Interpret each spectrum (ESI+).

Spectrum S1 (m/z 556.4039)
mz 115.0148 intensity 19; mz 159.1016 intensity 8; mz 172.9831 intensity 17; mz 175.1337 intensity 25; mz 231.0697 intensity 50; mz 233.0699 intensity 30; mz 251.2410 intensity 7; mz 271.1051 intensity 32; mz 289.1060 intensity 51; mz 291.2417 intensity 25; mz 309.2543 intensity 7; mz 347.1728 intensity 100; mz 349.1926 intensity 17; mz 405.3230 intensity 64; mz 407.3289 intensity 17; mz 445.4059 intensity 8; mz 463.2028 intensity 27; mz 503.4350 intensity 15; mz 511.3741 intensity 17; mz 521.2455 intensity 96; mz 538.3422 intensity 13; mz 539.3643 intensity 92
Composition C27H58NO10+; not identified further. This scan alone may not settle the call. RT 7.5 min.

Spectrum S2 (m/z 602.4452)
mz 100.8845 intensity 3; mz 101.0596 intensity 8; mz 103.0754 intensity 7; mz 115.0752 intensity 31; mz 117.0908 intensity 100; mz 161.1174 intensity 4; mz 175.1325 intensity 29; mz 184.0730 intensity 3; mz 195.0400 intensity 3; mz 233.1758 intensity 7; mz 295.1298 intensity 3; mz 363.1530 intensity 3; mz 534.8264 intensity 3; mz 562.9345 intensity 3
C29H64NO11+; most likely C29H60O11 as [M+NH4]+. No structure assigned. Confidence 0.89. RT 7.5 min.
Peak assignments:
233.1758 = C12H25O4+
175.1325 = C9H19O3+
161.1174 = C8H17O3+
117.0908 = C6H13O2+
115.0752 = C6H11O2+
103.0754 = C5H11O2+
101.0596 = C5H9O2+
Possible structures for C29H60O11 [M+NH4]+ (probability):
CC(O)COC(C)COC(C)COC(C)COC(C)COC(C)COC(C)COC(C)COC(C)COCCO (in silico) (13%)
CC(CO)OCC(C)OCC(C)OCC(C)OCC(C)OCC(C)OCC(C)OCC(C)OCC(C)OCCO (in silico) (7%)
CCOCC(O)COC(C)COC(C)COC(C)COC(C)COC(C)COC(C)COC(C)COC(C)CO (6%)
none of these (74%)

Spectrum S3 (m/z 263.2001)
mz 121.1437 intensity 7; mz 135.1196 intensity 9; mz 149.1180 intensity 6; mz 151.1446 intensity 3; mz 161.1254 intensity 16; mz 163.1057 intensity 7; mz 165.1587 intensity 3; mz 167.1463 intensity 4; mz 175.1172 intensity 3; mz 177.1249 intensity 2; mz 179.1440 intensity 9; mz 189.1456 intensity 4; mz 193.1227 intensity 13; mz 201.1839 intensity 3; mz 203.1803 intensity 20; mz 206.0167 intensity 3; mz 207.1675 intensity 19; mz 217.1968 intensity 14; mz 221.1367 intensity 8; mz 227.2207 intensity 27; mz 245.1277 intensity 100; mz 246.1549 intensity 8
Composition C17H27O2+; not identified further. This scan alone may not settle the call. Some main peaks are unassigned, so the spectrum may be mixed. RT 7.6 min.

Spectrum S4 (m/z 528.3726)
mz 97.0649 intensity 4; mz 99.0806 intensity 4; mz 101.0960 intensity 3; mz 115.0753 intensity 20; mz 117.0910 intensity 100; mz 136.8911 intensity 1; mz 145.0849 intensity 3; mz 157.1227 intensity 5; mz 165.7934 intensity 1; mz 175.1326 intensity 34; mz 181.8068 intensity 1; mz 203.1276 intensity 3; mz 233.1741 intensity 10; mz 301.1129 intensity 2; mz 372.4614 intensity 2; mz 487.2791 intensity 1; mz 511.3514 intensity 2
Formula candidates: C25H54NO10+, score 0.79. Top candidate: [M+NH4]+ of C25H50O10. Assuming C25H54NO10+: main product ions: 233.1741 C12H25O4+, 175.1326 C9H19O3+, 157.1227 C9H17O2+, 117.0910 C6H13O2+, 115.0753 C6H11O2+, 99.0806 C6H11O+. RT 7.7 min.

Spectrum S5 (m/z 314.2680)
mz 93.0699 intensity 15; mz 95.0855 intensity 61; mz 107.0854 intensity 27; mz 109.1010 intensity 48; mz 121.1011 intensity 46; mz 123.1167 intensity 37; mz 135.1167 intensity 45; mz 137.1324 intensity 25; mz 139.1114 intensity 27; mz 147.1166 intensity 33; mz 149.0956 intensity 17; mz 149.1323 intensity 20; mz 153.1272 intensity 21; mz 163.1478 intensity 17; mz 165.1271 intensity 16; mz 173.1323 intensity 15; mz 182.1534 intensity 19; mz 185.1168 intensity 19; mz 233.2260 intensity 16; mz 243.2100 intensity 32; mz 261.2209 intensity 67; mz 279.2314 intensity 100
C18H36NO3+; most likely C18H32O3 as [M+NH4]+. No structure assigned. Confidence 0.93. RT 7.9 min.
Peak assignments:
279.2314 = C18H31O2+ loss of H2O + NH3
261.2209 = C18H29O+ loss of 2 H2O + NH3
243.2100 = C18H27+ loss of H9NO3
233.2260 = C17H29+ loss of CH7NO3
185.1168 = C10H17O3+
182.1534 = C11H20NO+
165.1271 = C11H17O+
163.1478 = C12H19+
153.1272 = C10H17O+
149.1323 = C11H17+
149.0956 = C10H13O+
147.1166 = C11H15+
139.1114 = C9H15O+
137.1324 = C10H17+
135.1167 = C10H15+
123.1167 = C9H15+
121.1011 = C9H13+
109.1010 = C8H13+
107.0854 = C8H11+
95.0855 = C7H11+
93.0699 = C7H9+

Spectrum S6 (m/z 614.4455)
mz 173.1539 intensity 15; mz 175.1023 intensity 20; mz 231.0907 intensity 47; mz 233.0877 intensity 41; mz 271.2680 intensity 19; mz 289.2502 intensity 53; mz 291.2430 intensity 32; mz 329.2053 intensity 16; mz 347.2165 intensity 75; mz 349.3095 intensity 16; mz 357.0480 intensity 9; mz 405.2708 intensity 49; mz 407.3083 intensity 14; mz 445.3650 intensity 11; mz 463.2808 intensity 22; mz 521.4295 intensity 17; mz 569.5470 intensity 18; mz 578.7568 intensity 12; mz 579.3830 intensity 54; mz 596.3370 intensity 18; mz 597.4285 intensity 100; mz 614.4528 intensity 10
Composition C30H64NO11+; not identified further. This scan alone may not settle the call. RT 8.4 min.

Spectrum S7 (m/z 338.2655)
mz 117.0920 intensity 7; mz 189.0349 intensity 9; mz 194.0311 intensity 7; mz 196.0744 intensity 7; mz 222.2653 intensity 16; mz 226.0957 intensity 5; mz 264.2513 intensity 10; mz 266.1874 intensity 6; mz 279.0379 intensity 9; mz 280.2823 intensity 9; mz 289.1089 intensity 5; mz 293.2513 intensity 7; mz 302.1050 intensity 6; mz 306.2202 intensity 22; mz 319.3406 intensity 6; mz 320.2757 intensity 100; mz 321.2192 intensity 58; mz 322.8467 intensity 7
Tentative composition C18H37NNaO3+. This ion alone may not settle the call. RT 8.5 min.

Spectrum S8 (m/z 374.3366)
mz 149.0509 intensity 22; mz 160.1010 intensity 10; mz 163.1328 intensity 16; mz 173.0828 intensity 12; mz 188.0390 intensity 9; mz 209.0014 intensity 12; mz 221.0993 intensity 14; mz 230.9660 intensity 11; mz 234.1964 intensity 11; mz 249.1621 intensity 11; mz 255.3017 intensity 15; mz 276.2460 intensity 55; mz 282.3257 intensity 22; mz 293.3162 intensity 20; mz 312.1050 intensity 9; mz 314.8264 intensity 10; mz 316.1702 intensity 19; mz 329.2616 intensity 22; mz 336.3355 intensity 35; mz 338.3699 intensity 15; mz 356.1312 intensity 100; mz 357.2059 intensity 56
Fragments with one fitting formula: 163.1328 C8H19O3+. RT 8.6 min.

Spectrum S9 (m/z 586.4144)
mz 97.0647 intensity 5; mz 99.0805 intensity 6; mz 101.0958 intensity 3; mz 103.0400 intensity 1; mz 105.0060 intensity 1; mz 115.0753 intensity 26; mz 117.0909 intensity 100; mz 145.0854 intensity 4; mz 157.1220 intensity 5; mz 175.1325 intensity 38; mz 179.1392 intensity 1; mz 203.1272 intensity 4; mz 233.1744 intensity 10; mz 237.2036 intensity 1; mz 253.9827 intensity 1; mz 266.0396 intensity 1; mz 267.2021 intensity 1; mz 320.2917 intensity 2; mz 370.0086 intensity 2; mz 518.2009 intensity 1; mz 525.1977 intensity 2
Fragments with one fitting formula: 117.0909 C6H13O2+, 115.0753 C6H11O2+, 99.0805 C6H11O+, 97.0647 C6H9O+. RT 8.7 min.

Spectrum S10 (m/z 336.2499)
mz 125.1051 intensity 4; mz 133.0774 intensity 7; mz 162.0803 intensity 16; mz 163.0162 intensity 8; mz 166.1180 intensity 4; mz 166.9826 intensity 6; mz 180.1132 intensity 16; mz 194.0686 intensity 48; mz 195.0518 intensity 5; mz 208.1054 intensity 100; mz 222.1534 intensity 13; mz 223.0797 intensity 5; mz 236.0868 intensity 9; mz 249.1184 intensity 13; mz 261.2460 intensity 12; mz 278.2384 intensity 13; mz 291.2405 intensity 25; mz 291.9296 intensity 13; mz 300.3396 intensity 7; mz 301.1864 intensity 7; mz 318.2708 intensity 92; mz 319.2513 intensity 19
Composition C18H35NNaO3+; not identified further. This ion alone may not settle the call. RT 9.0 min.

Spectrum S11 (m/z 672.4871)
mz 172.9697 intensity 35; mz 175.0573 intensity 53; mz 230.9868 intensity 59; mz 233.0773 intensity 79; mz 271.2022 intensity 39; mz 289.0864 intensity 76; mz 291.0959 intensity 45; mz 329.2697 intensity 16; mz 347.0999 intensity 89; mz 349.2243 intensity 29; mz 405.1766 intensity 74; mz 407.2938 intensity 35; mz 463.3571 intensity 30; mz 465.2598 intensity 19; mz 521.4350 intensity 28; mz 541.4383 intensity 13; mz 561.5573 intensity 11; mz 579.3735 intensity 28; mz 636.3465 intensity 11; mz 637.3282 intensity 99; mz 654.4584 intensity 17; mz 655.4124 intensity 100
Composition C33H70NO12+; not identified further. This scan alone may not settle the call. Some main peaks are unassigned, so the spectrum may be mixed. RT 9.1 min.

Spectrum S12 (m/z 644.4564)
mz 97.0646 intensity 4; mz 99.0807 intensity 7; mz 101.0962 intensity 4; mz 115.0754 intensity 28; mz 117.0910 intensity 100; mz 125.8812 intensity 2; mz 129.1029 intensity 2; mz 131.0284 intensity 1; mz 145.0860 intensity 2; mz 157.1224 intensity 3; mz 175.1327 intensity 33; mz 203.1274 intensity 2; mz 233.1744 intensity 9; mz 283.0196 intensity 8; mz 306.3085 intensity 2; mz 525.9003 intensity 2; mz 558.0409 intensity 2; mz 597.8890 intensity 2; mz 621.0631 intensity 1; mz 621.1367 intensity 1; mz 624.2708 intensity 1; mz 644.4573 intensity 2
Fragments with one fitting formula: 117.0910 C6H13O2+, 115.0754 C6H11O2+, 99.0807 C6H11O+. RT 9.7 min.

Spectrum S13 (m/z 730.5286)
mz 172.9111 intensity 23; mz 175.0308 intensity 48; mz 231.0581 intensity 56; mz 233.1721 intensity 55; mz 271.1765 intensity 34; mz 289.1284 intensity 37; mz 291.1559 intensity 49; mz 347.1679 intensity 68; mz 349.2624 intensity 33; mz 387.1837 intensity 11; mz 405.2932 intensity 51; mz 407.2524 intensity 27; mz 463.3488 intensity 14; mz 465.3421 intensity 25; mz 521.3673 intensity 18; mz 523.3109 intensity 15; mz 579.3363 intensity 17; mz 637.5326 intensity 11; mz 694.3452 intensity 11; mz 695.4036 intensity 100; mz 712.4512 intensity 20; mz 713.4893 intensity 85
Tentative composition C36H76NO13+. This scan alone may not settle the call. RT 10.1 min.

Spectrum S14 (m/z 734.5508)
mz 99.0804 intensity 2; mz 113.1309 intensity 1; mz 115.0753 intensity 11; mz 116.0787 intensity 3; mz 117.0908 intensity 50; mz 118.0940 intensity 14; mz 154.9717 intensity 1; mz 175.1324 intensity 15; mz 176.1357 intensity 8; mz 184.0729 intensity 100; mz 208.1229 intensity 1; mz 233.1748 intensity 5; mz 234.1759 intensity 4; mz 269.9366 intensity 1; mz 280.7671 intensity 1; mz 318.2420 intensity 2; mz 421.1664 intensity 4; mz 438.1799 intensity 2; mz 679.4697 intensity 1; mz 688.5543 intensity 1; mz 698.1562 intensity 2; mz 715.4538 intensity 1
Formula candidates: C41H77NNaO8+, score 0.19. Fragments with one fitting formula: 115.0753 C6H11O2+. RT 10.4 min.

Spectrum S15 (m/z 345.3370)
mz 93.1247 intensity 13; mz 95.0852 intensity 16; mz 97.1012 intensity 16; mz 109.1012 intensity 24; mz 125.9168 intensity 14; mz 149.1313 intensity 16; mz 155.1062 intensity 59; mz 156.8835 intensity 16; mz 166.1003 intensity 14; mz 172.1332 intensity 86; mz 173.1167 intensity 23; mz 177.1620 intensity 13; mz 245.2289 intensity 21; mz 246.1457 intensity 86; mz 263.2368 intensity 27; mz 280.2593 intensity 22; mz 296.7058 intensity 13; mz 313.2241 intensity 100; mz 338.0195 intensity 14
Fragments with one fitting formula: 109.1012 C8H13+, 97.1012 C7H13+, 95.0852 C7H11+. RT 12.4 min.

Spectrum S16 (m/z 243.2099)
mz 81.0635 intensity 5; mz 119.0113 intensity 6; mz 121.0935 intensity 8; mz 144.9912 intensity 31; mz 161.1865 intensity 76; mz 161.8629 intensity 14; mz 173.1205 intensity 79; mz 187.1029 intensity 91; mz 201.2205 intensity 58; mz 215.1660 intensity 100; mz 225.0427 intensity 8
Tentative composition C18H27+. This ion alone may not settle the call. Some main peaks are unassigned, so the spectrum may be mixed. RT 12.8 min.

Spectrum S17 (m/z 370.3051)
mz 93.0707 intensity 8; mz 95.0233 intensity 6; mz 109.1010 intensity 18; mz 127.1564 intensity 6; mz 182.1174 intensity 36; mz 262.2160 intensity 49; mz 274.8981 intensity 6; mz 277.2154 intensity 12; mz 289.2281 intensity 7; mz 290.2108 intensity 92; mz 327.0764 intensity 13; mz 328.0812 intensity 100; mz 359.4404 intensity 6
Fragments with one fitting formula: 109.1010 C8H13+, 95.0233 C4H3N2O+. RT 14.1 min.

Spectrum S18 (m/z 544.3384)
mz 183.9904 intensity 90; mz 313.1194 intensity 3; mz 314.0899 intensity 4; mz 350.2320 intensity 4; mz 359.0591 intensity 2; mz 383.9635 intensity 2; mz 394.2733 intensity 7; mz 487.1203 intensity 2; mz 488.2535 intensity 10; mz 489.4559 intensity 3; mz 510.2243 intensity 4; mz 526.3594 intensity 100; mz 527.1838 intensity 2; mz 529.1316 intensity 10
Tentative composition C28H51NO7P+. This ion alone may not settle the call. RT 14.1 min.

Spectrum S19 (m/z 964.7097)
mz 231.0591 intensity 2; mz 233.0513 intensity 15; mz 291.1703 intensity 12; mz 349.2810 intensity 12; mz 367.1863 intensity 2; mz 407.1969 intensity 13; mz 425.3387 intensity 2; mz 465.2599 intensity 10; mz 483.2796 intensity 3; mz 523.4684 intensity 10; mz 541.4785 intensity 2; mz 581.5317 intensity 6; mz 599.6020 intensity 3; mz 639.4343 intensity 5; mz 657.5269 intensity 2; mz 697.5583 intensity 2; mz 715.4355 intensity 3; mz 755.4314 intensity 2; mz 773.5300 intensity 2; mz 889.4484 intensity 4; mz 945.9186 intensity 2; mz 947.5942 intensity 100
Composition C48H102NO17+; not identified further. This scan alone may not settle the call. Some main peaks are unassigned, so the spectrum may be mixed. RT 14.7 min.

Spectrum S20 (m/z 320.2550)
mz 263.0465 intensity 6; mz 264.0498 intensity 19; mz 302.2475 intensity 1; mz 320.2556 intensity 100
Composition C18H35NNaO2+; not identified further. This ion alone may not settle the call. RT 14.9 min.

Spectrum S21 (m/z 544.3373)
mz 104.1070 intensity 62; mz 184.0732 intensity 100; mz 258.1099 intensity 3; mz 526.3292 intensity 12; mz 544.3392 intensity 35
Probably LPC 20:4, C28H50NO7P, as [M+H]+. Confidence 0.73. RT 15.3 min.
Peak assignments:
544.3392 = C28H51NO7P+ precursor
526.3292 = C28H49NO6P+ loss of H2O
184.0732 = C5H15NO4P+
104.1070 = C5H14NO+

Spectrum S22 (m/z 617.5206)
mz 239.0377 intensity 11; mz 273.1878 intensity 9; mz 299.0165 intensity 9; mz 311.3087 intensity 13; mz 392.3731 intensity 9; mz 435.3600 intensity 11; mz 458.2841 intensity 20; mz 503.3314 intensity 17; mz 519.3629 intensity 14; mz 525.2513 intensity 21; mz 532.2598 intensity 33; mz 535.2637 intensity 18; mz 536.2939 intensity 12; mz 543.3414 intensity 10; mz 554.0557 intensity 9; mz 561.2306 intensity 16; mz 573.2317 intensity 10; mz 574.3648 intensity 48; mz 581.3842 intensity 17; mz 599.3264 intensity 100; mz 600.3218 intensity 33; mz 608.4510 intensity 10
Composition C36H70N2NaO4+; not identified further. This ion alone may not settle the call. Some main peaks are unassigned, so the spectrum may be mixed. RT 15.8 min.

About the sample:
Source: Mus musculus
MS platform: LTQ Orbitrap Velos
Preparation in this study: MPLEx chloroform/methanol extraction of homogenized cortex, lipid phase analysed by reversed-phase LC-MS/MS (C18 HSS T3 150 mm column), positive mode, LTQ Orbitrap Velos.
Treatment: West Nile virus E218A mutant
Time: 6 days
Method: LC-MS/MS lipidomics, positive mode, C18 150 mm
Extract: MPLEx chloroform/methanol, lipid phase
Material: brain cortex
Strain: C57BL/6J
Study: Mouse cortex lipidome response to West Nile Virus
